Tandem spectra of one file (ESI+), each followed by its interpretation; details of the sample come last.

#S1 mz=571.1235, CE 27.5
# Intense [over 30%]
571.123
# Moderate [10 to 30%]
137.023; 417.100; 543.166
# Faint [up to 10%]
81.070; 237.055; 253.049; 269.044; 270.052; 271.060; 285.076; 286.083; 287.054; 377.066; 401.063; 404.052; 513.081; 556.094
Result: Ion formula probably C31H23O11+. Estimated probability 0.62.
Annotated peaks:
  81.070 = C6H9+
  137.023 = C7H5O3+
  237.055 = C15H9O3+
  253.049 = C15H9O4+
  269.044 = C15H9O5+
  270.052 = C15H10O5+•
  271.060 = C15H11O5+
  285.076 = C16H13O5+
  286.083 = C16H14O5+•
  377.066 = C21H13O7+ loss of C10H10O4
  404.052 = C22H12O8+•
  513.081 = C28H17O10+ loss of C3H6O
  571.123 = C31H23O11+ precursor

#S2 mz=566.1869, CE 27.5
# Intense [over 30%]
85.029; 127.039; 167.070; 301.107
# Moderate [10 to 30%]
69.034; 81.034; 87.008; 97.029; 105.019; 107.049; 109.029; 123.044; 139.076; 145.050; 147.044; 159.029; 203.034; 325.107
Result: [M+NH4]+ of C26H28O13; a weak lead is COc1ccc2c(c1OC)OC1c3ccc(OC4OC(COC(=O)CC(=O)O)C(O)C(O)C4O)cc3OCC21 or something close to it. Estimated probability 0.70.
Possible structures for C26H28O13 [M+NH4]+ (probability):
  COc1ccc2c(c1OC)OC1c3ccc(OC4OC(COC(=O)CC(=O)O)C(O)C(O)C4O)cc3OCC21, p=70%
  not listed, p=30%
Annotated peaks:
  69.034 = C4H5O+
  81.034 = C5H5O+
  85.029 = C4H5O2+
  87.008 = C3H3O3+
  97.029 = C5H5O2+
  105.019 = C3H5O4+
  107.049 = C7H7O+
  109.029 = C6H5O2+
  123.044 = C7H7O2+
  127.039 = C6H7O3+
  139.076 = C8H11O2+
  145.050 = C6H9O4+
  147.044 = C9H7O2+
  159.029 = C6H7O5+
  167.070 = C9H11O3+
  203.034 = C11H7O4+
  301.107 = C17H17O5+
  325.107 = C19H17O5+

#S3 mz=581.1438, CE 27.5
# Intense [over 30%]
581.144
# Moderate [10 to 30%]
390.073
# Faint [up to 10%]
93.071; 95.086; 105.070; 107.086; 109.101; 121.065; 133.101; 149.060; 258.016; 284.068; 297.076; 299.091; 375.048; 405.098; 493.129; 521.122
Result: Ion formula probably C33H25O10+. Estimated probability 0.82.
Annotated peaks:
  93.071 = C7H9+
  95.086 = C7H11+
  105.070 = C8H9+
  107.086 = C8H11+
  121.065 = C8H9O+
  133.101 = C10H13+
  149.060 = C9H9O2+
  284.068 = C16H12O5+•
  297.076 = C17H13O5+
  299.091 = C17H15O5+
  390.073 = C22H14O7+•
  405.098 = C23H17O7+ loss of C10H8O3
  493.129 = C30H21O7+ loss of C3H4O3
  521.122 = C31H21O8+ loss of C2H4O2
  581.144 = C33H25O10+ precursor

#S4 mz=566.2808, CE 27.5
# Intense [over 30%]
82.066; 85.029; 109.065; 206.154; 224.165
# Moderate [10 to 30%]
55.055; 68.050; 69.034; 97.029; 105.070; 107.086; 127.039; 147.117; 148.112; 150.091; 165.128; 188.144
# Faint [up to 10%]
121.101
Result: Ion C25H44NO13+, likely [M+H]+ of C25H43NO13; structure open. Estimated probability 0.83.
Annotated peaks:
  55.055 = C4H7+
  68.050 = C4H6N+
  69.034 = C4H5O+
  82.066 = C5H8N+
  85.029 = C4H5O2+
  97.029 = C5H5O2+
  105.070 = C8H9+
  107.086 = C8H11+
  109.065 = C7H9O+
  121.101 = C9H13+
  127.039 = C6H7O3+
  147.117 = C11H15+
  148.112 = C10H14N+
  150.091 = C9H12NO+
  165.128 = C11H17O+
  188.144 = C13H18N+
  206.154 = C13H20NO+
  224.165 = C13H22NO2+

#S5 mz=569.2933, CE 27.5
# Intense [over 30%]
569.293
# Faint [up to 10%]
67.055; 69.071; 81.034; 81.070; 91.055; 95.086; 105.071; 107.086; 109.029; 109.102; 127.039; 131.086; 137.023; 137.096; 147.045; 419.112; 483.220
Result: Ion formula probably C27H46NaO11+. This spectrum alone may not be enough to confirm it. Estimated probability 0.75.
Annotated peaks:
  67.055 = C5H7+
  69.071 = C5H9+
  81.034 = C5H5O+
  81.070 = C6H9+
  91.055 = C7H7+
  95.086 = C7H11+
  105.071 = C8H9+
  107.086 = C8H11+
  109.029 = C6H5O2+
  109.102 = C8H13+
  127.039 = C6H7O3+
  131.086 = C10H11+
  137.023 = C7H5O3+
  137.096 = C9H13O+
  483.220 = C22H36NaO10+ loss of C5H10O
  569.293 = C27H46NaO11+ precursor

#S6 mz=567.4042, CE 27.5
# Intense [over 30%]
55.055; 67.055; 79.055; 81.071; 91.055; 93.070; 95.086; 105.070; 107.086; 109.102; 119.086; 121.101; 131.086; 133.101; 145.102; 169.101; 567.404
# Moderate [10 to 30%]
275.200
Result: Ion formula probably C36H55O5+. Estimated probability 0.80.
Annotated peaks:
  55.055 = C4H7+
  67.055 = C5H7+
  79.055 = C6H7+
  81.071 = C6H9+
  91.055 = C7H7+
  93.070 = C7H9+
  95.086 = C7H11+
  105.070 = C8H9+
  107.086 = C8H11+
  109.102 = C8H13+
  119.086 = C9H11+
  121.101 = C9H13+
  131.086 = C10H11+
  133.101 = C10H13+
  145.102 = C11H13+
  169.101 = C13H13+
  275.200 = C18H27O2+
  567.404 = C36H55O5+ precursor

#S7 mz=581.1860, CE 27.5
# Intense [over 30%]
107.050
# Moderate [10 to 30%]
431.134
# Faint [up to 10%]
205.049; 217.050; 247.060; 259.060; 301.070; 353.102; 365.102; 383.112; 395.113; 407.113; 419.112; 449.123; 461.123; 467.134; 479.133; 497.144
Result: Ion C27H33O14+, likely [M+H]+ of C27H32O14; structure open. Estimated probability 0.78.
Possible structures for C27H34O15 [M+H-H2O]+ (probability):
  Phloretin + C-Hex, C-Hex, O=C(CCc1ccc(O)cc1)c1c(O)c(C2OC(CO)C(O)C(O)C2O)c(O)c(C2OC(CO)C(O)C(O)C2O)c1O, p=10%
  not listed, p=90%
Annotated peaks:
  107.050 = C7H7O+
  205.049 = C11H9O4+
  217.050 = C12H9O4+
  247.060 = C13H11O5+
  259.060 = C14H11O5+
  301.070 = C16H13O6+
  353.102 = C20H17O6+
  383.112 = C21H19O7+ loss of C6H14O7
  419.112 = C24H19O7+ loss of C3H14O7
  431.134 = C22H23O9+ loss of C5H10O5
  449.123 = C25H21O8+ loss of C2H12O6
  461.123 = C26H21O8+ loss of CH12O6
  467.134 = C25H23O9+ loss of C2H10O5
  479.133 = C26H23O9+ loss of CH10O5
  497.144 = C26H25O10+ loss of CH8O4

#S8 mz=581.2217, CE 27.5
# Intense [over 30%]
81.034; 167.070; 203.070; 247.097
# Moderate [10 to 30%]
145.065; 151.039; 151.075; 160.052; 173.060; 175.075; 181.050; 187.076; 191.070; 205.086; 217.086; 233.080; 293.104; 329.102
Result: Fragments with one fitting formula: 167.070 C9H11O3+, 151.075 C9H11O2+. Formula candidates: C22H38N4O12P+ 0.09. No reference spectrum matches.

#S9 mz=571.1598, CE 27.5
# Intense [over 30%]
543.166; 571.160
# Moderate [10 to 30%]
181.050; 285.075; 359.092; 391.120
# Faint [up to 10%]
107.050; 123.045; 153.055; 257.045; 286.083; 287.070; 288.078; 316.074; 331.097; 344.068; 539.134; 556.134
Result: Ion C32H27O10+, likely [M+H]+ of C32H26O10; structure open. Estimated probability 0.76.
Annotated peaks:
  107.050 = C7H7O+
  123.045 = C7H7O2+
  153.055 = C8H9O3+
  181.050 = C9H9O4+
  257.045 = C14H9O5+
  285.075 = C16H13O5+
  286.083 = C16H14O5+•
  287.070 = C19H11O3+
  288.078 = C19H12O3+•
  316.074 = C20H12O4+•
  331.097 = C21H15O4+
  344.068 = C21H12O5+•
  359.092 = C22H15O5+
  539.134 = C31H23O9+ loss of CH4O
  543.166 = C31H27O9+ loss of CO
  571.160 = C32H27O10+ precursor

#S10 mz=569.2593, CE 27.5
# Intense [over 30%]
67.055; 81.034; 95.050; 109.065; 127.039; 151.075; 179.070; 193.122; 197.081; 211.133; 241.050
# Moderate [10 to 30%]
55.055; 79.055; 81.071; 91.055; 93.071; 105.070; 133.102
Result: Ion C28H41O12+, likely [M+H]+ of C28H40O12; structure open. Estimated probability 0.84.
Annotated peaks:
  55.055 = C4H7+
  67.055 = C5H7+
  79.055 = C6H7+
  81.034 = C5H5O+
  81.071 = C6H9+
  91.055 = C7H7+
  93.071 = C7H9+
  95.050 = C6H7O+
  105.070 = C8H9+
  109.065 = C7H9O+
  127.039 = C6H7O3+
  133.102 = C10H13+
  151.075 = C9H11O2+
  179.070 = C10H11O3+
  193.122 = C12H17O2+
  197.081 = C10H13O4+
  211.133 = C12H19O3+
  241.050 = C14H9O4+

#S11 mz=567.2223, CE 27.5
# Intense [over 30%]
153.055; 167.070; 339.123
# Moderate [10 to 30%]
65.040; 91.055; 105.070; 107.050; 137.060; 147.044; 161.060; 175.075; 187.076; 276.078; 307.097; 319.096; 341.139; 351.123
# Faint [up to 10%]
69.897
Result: Ion formula probably C31H35O10+. Estimated probability 0.77.
Annotated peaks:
  65.040 = C5H5+
  91.055 = C7H7+
  105.070 = C8H9+
  107.050 = C7H7O+
  137.060 = C8H9O2+
  147.044 = C9H7O2+
  153.055 = C8H9O3+
  161.060 = C10H9O2+
  167.070 = C9H11O3+
  175.075 = C11H11O2+
  187.076 = C12H11O2+
  276.078 = C18H12O3+•
  307.097 = C19H15O4+
  319.096 = C20H15O4+
  339.123 = C20H19O5+
  341.139 = C20H21O5+
  351.123 = C21H19O5+

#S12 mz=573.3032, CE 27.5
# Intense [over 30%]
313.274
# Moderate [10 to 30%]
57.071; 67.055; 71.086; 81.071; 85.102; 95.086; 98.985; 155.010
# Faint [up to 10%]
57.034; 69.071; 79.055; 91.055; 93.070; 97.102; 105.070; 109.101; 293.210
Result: Likely the lipid LPI 16:0 (C25H49O12P, [M+H]+). Estimated probability 0.77.
Annotated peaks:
  57.034 = C3H5O+
  57.071 = C4H9+
  67.055 = C5H7+
  69.071 = C5H9+
  71.086 = C5H11+
  79.055 = C6H7+
  81.071 = C6H9+
  85.102 = C6H13+
  91.055 = C7H7+
  93.070 = C7H9+
  95.086 = C7H11+
  97.102 = C7H13+
  98.985 = H4O4P+
  105.070 = C8H9+
  109.101 = C8H13+
  155.010 = C3H8O5P+
  313.274 = C19H37O3+

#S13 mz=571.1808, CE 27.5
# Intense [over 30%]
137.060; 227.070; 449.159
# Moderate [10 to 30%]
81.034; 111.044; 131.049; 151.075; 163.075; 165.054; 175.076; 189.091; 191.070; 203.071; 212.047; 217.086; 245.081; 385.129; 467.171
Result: Ion formula probably C29H31O12+. Estimated probability 0.90.
Annotated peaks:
  81.034 = C5H5O+
  111.044 = C6H7O2+
  131.049 = C9H7O+
  137.060 = C8H9O2+
  151.075 = C9H11O2+
  163.075 = C10H11O2+
  165.054 = C9H9O3+
  175.076 = C11H11O2+
  189.091 = C12H13O2+
  191.070 = C11H11O3+
  203.071 = C12H11O3+
  212.047 = C13H8O3+•
  217.086 = C13H13O3+
  227.070 = C14H11O3+
  245.081 = C14H13O4+
  385.129 = C21H21O7+ loss of C8H10O5
  449.159 = C26H25O7+ loss of C3H6O5
  467.171 = C26H27O8+ loss of C3H4O4

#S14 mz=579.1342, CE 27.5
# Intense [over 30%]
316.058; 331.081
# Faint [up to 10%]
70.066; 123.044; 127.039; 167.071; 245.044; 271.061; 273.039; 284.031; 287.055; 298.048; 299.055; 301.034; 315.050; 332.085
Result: Likely tricin 7-(6-malonylglucoside), COc1cc(-c2cc(=O)c3c(O)cc(OC4OC(COC(=O)CC(=O)O)C(O)C(O)C4O)cc3o2)cc(OC)c1O or a close isomer (C26H26O15, [M+H]+). Class: Flavonoids. Estimated probability 0.77.
Possible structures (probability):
  COc1cc(-c2[o+]c3cc(O)cc(O)c3cc2OC2OC(COC(=O)CC(=O)O)C(O)C(O)C2O)cc(OC)c1O as [M]+, p=19%
  tricin 7-(6-malonylglucoside), COc1cc(-c2cc(=O)c3c(O)cc(OC4OC(COC(=O)CC(=O)O)C(O)C(O)C4O)cc3o2)cc(OC)c1O as [M+H]+, p=10%
  not listed, p=71%
Annotated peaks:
  245.044 = C13H9O5+
  273.039 = C14H9O6+
  301.034 = C15H9O7+
  316.058 = C16H12O7+•
  331.081 = C17H15O7+

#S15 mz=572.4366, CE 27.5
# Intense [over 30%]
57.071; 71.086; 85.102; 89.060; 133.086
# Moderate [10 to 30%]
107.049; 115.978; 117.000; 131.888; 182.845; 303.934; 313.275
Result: [M+NH4]+ of C28H58O10; a weak lead is CCCCCCCCCCOCCOCCOCCOCCOCCOCCOCCOCCOCCO or something close to it. Class: Organooxygen compounds. Estimated probability 0.51.
Possible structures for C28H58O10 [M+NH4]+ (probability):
  CCCCCCCCCCOCCOCCOCCOCCOCCOCCOCCOCCOCCO, p=44%
  not listed, p=56%
Annotated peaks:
  57.071 = C4H9+
  71.086 = C5H11+
  85.102 = C6H13+
  89.060 = C4H9O2+
  107.049 = C7H7O+
  133.086 = C6H13O3+

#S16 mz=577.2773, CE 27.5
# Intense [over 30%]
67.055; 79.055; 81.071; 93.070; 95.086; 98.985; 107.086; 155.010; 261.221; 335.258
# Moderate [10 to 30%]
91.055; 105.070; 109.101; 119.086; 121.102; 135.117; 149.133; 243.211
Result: Ion formula probably C27H46O11P+. Estimated probability 0.78.
Annotated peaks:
  67.055 = C5H7+
  79.055 = C6H7+
  81.071 = C6H9+
  91.055 = C7H7+
  93.070 = C7H9+
  95.086 = C7H11+
  98.985 = H4O4P+
  105.070 = C8H9+
  107.086 = C8H11+
  109.101 = C8H13+
  119.086 = C9H11+
  121.102 = C9H13+
  135.117 = C10H15+
  149.133 = C11H17+
  155.010 = C3H8O5P+
  243.211 = C18H27+
  261.221 = C18H29O+
  335.258 = C21H35O3+

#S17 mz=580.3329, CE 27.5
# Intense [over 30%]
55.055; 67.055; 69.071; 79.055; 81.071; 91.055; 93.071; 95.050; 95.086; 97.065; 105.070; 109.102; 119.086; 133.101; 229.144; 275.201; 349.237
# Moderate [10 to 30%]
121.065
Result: Fragments with one fitting formula: 133.101 C10H13+, 121.065 C8H9O+, 119.086 C9H11+, 109.102 C8H13+, 105.070 C8H9+, 97.065 C6H9O+, 95.086 C7H11+, 91.055 C7H7+. No confident formula. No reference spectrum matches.

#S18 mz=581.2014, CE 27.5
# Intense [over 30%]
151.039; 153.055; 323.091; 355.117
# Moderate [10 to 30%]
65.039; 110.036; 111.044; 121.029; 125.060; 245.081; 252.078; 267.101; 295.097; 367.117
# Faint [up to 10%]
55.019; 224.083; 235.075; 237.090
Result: Ion formula probably C31H33O11+. Estimated probability 0.79.
Annotated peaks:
  55.019 = C3H3O+
  65.039 = C5H5+
  110.036 = C6H6O2+•
  111.044 = C6H7O2+
  121.029 = C7H5O2+
  125.060 = C7H9O2+
  151.039 = C8H7O3+
  153.055 = C8H9O3+
  235.075 = C16H11O2+
  245.081 = C14H13O4+
  252.078 = C16H12O3+•
  267.101 = C17H15O3+
  295.097 = C18H15O4+
  323.091 = C19H15O5+
  355.117 = C20H19O6+
  367.117 = C21H19O6+

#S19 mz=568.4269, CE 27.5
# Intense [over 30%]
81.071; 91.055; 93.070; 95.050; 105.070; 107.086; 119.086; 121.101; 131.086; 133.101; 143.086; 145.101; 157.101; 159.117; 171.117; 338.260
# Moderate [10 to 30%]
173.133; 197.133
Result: Fragments with one fitting formula: 173.133 C13H17+, 171.117 C13H15+, 159.117 C12H15+, 157.101 C12H13+, 145.101 C11H13+, 143.086 C11H11+, 133.101 C10H13+, 131.086 C10H11+, 121.101 C9H13+, 119.086 C9H11+, 107.086 C8H11+, 105.070 C8H9+, 95.050 C6H7O+, 93.070 C7H9+, 91.055 C7H7+. No confident formula. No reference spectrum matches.

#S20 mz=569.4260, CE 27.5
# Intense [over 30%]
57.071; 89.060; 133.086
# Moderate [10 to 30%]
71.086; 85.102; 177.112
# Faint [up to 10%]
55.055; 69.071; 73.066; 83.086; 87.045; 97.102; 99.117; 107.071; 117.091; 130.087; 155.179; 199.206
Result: [M+H]+ of C29H60O10; a weak lead is CCCCCCCCCCCOCCOCCOCCOCCOCCOCCOCCOCCOCCO or something close to it. Class: Organooxygen compounds. Estimated probability 0.53.
Possible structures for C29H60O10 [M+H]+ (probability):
  CCCCCCCCCCCOCCOCCOCCOCCOCCOCCOCCOCCOCCO, p=53%
  not listed, p=47%
Annotated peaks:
  57.071 = C4H9+
  71.086 = C5H11+
  73.066 = C4H9O+
  85.102 = C6H13+
  87.045 = C4H7O2+
  89.060 = C4H9O2+
  97.102 = C7H13+
  107.071 = C4H11O3+
  117.091 = C6H13O2+
  133.086 = C6H13O3+
  177.112 = C8H17O4+

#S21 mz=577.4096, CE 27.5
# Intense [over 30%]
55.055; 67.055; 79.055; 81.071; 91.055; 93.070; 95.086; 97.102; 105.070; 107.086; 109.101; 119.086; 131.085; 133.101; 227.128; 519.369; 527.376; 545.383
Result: Ion C34H57O7+, likely [M+H]+ of C34H56O7; structure open. Estimated probability 0.75.
Annotated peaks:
  55.055 = C4H7+
  67.055 = C5H7+
  79.055 = C6H7+
  81.071 = C6H9+
  91.055 = C7H7+
  93.070 = C7H9+
  95.086 = C7H11+
  97.102 = C7H13+
  105.070 = C8H9+
  107.086 = C8H11+
  109.101 = C8H13+
  119.086 = C9H11+
  131.085 = C10H11+
  133.101 = C10H13+
  227.128 = C12H19O4+
  519.369 = C31H51O6+ loss of C3H6O
  545.383 = C33H53O6+ loss of CH4O

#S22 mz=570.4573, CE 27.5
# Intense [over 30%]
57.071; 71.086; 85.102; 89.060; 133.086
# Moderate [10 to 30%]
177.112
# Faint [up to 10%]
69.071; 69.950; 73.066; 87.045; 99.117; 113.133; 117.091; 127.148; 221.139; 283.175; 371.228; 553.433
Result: [M+NH4]+ of C29H60O9; a weak lead is CCCCCCCCCCCCCOCCOCCOCCOCCOCCOCCOCCOCCO or something close to it. Class: Organooxygen compounds. Estimated probability 0.52.
Possible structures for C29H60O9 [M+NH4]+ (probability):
  CCCCCCCCCCCCCOCCOCCOCCOCCOCCOCCOCCOCCO, p=41%
  CC(C)CCCCCCCCCCOCCOCCOCCOCCOCCOCCOCCOCCO, p=10%
  not listed, p=49%
Annotated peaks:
  57.071 = C4H9+
  69.071 = C5H9+
  71.086 = C5H11+
  73.066 = C4H9O+
  85.102 = C6H13+
  87.045 = C4H7O2+
  89.060 = C4H9O2+
  99.117 = C7H15+
  113.133 = C8H17+
  117.091 = C6H13O2+
  127.148 = C9H19+
  133.086 = C6H13O3+
  177.112 = C8H17O4+
  221.139 = C10H21O5+
  283.175 = C12H27O7+
  371.228 = C16H35O9+ loss of C13H29N

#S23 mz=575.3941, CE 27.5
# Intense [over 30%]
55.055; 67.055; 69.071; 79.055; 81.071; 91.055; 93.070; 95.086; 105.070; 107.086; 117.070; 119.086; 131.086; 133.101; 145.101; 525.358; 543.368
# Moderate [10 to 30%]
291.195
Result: Ion C34H55O7+, likely [M+H]+ of C34H54O7; structure open. Estimated probability 0.76.
Annotated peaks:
  55.055 = C4H7+
  67.055 = C5H7+
  69.071 = C5H9+
  79.055 = C6H7+
  81.071 = C6H9+
  91.055 = C7H7+
  93.070 = C7H9+
  95.086 = C7H11+
  105.070 = C8H9+
  107.086 = C8H11+
  117.070 = C9H9+
  119.086 = C9H11+
  131.086 = C10H11+
  133.101 = C10H13+
  145.101 = C11H13+
  291.195 = C18H27O3+
  525.358 = C33H49O5+ loss of CH6O2
  543.368 = C33H51O6+ loss of CH4O

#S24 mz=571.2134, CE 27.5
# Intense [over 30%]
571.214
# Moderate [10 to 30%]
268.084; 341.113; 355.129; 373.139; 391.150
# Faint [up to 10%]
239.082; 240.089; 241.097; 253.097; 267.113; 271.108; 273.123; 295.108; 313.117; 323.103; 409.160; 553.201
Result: Precursor loses C6H10O5 to 409.160, C6H12O6 to 391.150. No confident formula. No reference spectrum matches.

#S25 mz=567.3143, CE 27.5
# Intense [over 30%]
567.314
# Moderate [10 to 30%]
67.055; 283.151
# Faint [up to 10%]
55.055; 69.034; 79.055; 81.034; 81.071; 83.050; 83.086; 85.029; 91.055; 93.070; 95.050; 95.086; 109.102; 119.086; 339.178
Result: Ion formula probably C30H47O10+. Estimated probability 0.81.
Annotated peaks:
  55.055 = C4H7+
  67.055 = C5H7+
  69.034 = C4H5O+
  79.055 = C6H7+
  81.034 = C5H5O+
  81.071 = C6H9+
  83.050 = C5H7O+
  83.086 = C6H11+
  85.029 = C4H5O2+
  91.055 = C7H7+
  93.070 = C7H9+
  95.050 = C6H7O+
  95.086 = C7H11+
  109.102 = C8H13+
  119.086 = C9H11+
  567.314 = C30H47O10+ precursor

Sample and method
Species named by the depositors: Indigofera bungeana
Instrument: Q Exactive
Dataset: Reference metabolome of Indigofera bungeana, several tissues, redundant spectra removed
